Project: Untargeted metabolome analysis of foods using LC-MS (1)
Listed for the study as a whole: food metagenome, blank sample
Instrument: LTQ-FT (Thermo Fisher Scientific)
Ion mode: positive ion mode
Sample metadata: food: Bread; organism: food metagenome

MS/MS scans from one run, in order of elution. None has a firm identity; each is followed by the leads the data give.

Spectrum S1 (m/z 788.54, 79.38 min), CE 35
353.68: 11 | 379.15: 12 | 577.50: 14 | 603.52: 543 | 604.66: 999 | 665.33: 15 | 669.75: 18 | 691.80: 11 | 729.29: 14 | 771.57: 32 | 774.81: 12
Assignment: Tentative composition C42H79NO10P+. This scan alone may not settle the call.

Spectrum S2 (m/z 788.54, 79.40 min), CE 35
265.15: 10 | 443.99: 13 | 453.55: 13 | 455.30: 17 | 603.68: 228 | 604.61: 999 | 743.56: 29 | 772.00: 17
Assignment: Tentative composition C42H79NO10P+. This scan alone may not settle the call.

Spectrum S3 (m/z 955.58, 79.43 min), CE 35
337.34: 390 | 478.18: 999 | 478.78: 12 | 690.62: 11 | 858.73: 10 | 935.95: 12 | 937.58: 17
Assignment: Tentatively the lipid LPE 18:2 (C23H44NO7P, [2M+H]+). This ion alone may not settle the call.

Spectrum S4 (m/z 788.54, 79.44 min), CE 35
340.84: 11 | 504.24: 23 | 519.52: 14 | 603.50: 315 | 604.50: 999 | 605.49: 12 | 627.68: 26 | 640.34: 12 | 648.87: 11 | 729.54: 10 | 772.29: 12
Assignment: C42H79NO10P+; most likely C42H78NO10P as [M+H]+. No structure assigned. This scan alone may not settle the call.

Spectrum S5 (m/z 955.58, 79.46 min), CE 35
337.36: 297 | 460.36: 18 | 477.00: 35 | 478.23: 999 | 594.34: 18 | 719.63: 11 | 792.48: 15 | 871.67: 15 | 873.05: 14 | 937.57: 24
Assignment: Tentatively the lipid LPE 18:2 (C23H44NO7P, [2M+H]+). This ion alone may not settle the call.

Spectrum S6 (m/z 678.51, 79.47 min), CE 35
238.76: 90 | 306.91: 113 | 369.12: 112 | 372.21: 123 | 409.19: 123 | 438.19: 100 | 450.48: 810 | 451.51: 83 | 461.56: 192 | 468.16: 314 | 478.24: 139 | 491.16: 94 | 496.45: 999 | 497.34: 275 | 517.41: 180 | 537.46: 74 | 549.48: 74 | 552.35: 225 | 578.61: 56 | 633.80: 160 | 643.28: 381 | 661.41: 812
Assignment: Tentative composition C36H73NO8P+.

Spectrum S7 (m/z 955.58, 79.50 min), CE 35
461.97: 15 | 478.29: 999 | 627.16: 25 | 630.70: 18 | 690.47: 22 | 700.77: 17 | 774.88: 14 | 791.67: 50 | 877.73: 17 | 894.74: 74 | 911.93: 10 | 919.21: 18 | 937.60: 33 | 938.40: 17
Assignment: Tentatively the lipid LPE 18:2 (C23H44NO7P, [2M+H]+). This ion alone may not settle the call.

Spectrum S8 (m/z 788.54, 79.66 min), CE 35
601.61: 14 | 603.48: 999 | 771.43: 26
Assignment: Tentative composition C42H79NO10P+. This scan alone may not settle the call.

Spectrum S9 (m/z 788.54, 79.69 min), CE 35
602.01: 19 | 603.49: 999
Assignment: Tentative composition C42H79NO10P+. This scan alone may not settle the call.

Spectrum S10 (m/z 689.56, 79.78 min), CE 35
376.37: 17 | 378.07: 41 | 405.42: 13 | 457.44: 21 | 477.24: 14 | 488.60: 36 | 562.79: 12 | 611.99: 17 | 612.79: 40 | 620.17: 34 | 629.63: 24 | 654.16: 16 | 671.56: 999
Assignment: Likely inorganic or metal-containing ion.

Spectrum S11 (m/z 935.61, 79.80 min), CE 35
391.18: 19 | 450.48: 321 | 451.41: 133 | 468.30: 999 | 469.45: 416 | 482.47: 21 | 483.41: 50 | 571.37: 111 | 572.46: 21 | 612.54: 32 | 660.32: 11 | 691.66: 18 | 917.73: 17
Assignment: Tentatively the lipid LPC 14:0 (C22H46NO7P, [2M+H]+). This ion alone may not settle the call.

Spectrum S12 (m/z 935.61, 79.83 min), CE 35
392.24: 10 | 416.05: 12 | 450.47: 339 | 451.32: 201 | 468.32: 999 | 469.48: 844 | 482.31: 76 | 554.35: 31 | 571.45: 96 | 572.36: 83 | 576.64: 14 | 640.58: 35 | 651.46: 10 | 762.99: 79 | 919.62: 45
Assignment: Tentatively the lipid LPC 14:0 (C22H46NO7P, [2M+H]+). This ion alone may not settle the call.

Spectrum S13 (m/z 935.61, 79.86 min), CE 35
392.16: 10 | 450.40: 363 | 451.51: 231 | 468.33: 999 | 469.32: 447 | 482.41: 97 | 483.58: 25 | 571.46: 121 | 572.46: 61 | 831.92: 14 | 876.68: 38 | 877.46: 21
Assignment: Tentatively the lipid LPC 14:0 (C22H46NO7P, [2M+H]+). This ion alone may not settle the call.

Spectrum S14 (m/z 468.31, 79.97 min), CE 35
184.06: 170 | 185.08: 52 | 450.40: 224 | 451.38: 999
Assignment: Tentative composition C22H47NO7P+. This scan alone may not settle the call.

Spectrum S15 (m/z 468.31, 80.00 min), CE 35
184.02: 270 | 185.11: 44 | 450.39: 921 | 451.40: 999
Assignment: Tentative composition C22H47NO7P+. This scan alone may not settle the call.

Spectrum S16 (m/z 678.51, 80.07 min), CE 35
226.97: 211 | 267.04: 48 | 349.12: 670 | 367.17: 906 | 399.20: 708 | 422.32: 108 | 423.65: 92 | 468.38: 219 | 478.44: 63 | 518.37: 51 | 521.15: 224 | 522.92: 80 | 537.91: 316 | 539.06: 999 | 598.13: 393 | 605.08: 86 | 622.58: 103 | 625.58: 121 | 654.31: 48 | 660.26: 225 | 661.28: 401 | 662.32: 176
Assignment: Tentative composition C36H73NO8P+.

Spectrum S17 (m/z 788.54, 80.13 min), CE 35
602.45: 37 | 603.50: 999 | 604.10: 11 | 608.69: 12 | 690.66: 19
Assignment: Tentative composition C42H77NO10P+. The selected precursor is its M+2 isotope peak. The spectrum may be mixed.

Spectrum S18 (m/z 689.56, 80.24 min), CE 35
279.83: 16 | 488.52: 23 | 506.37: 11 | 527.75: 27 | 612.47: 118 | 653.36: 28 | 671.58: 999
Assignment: Likely inorganic or metal-containing ion.

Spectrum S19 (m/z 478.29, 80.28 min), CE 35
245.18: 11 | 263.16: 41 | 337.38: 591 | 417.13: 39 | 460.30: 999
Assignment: Tentative composition C23H45NO7P+. This scan alone may not settle the call.

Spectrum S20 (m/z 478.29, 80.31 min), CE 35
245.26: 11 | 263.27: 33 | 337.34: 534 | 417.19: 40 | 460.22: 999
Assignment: Tentative composition C23H45NO7P+. This scan alone may not settle the call.

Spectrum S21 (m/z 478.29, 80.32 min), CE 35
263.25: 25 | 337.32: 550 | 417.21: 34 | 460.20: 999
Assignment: Tentative composition C23H45NO7P+. This scan alone may not settle the call.

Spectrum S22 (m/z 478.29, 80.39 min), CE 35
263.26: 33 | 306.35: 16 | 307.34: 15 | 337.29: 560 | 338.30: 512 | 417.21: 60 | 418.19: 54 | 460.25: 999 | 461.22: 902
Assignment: Tentatively the lipid LPE 18:2 (C23H44NO7P, [M+H]+). This scan alone may not settle the call.
